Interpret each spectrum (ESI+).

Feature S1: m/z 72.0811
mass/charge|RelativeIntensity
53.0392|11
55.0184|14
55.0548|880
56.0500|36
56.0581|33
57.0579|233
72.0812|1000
Tentative composition C4H10N+. May be an in-source fragment. (p = 0.87). It comes off at 0.7 min.
Assigned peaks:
- 72.0812 = C4H10N+ (precursor)
- 56.0500 = C3H6N+
- 55.0548 = C4H7+

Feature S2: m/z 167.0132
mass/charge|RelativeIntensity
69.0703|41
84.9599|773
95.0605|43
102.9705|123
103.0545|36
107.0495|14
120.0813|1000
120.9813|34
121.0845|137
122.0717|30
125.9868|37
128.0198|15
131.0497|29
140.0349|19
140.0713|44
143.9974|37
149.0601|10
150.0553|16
Likely calcium adduct ion: CaC5H7N2O2+. (p = 0.86). It comes off at 0.8 min.

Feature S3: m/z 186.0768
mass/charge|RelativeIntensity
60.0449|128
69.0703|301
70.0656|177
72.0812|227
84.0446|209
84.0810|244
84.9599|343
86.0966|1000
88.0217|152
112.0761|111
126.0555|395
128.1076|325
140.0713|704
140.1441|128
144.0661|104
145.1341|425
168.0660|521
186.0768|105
Likely formula C8H11NO4 ([M+H]+, ion C8H12NO4+). (p = 0.84). It comes off at 0.8 min.
Assigned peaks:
- 186.0768 = C8H12NO4+ (precursor)
- 168.0660 = C8H10NO3+
- 144.0661 = C6H10NO3+
- 140.0713 = C7H10NO2+
- 126.0555 = C6H8NO2+
- 112.0761 = C6H10NO+
- 86.0966 = C5H12N+
- 84.0810 = C5H10N+
- 84.0446 = C4H6NO+
- 72.0812 = C4H10N+
- 70.0656 = C4H8N+
- 69.0703 = C5H9+
- 60.0449 = C2H6NO+

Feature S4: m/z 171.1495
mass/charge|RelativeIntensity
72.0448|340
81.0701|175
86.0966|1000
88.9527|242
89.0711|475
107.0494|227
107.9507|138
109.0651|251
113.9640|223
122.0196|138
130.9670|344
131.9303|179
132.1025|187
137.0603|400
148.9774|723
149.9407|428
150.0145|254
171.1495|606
Tentatively 3-Cyclohexyl-1,1-dimethylurea, CN(C)C(=O)NC1CCCCC1 or a related isomer (C9H18N2O, [M+H]+). Some main peaks are unassigned, so the spectrum may be mixed. It comes off at 0.7 min.

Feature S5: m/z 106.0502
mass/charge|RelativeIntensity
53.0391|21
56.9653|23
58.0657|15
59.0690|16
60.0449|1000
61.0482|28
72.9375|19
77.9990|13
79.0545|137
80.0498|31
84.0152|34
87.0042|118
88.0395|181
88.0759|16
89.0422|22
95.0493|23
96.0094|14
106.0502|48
[M+H]+ of C3H7NO3, probably SERINE, NC(CO)C(=O)O. Likely class: Carboxylic acids and derivatives. (p = 0.85). It comes off at 0.7 min.
Assigned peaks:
- 106.0502 = C3H8NO3+ (precursor)
- 88.0395 = C3H6NO2+
- 60.0449 = C2H6NO+
Possible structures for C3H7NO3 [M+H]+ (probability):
- SERINE, NC(CO)C(=O)O 85%
- something else 15%

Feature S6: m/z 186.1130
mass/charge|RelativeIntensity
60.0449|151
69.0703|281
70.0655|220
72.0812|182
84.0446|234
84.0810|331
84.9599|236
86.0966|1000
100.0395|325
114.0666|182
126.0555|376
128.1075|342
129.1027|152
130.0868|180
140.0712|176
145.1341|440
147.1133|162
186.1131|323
Ion formula C9H16NO3+; adduct and structure open. This scan alone may not settle the call. (p = 0.91). It comes off at 0.7 min.
Assigned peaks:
- 186.1131 = C9H16NO3+ (precursor)
- 140.0712 = C7H10NO2+
- 130.0868 = C6H12NO2+
- 128.1075 = C7H14NO+
- 126.0555 = C6H8NO2+
- 100.0395 = C4H6NO2+
- 86.0966 = C5H12N+
- 84.0810 = C5H10N+
- 84.0446 = C4H6NO+
- 72.0812 = C4H10N+
- 70.0655 = C4H8N+
- 69.0703 = C5H9+
- 60.0449 = C2H6NO+

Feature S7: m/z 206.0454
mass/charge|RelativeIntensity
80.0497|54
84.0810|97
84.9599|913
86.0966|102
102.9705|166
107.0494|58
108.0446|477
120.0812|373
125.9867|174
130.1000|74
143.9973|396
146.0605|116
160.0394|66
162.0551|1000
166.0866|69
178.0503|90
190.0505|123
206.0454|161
Likely calcium adduct ion: CaC4H12N3O4+. (p = 0.58). It comes off at 0.7 min.

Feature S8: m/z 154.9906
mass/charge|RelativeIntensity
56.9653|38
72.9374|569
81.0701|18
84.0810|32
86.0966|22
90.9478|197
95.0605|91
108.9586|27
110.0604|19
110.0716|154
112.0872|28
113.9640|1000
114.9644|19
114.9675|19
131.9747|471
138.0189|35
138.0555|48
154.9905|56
Likely inorganic or metal-containing ion. (p = 0.80). It comes off at 0.7 min.

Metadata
Source: Mus musculus
Mass spectrometer: Q-Exactive
Material: feces
Genotype: Apoe knockout
Title: ApoEKO IHC mousegut
Repository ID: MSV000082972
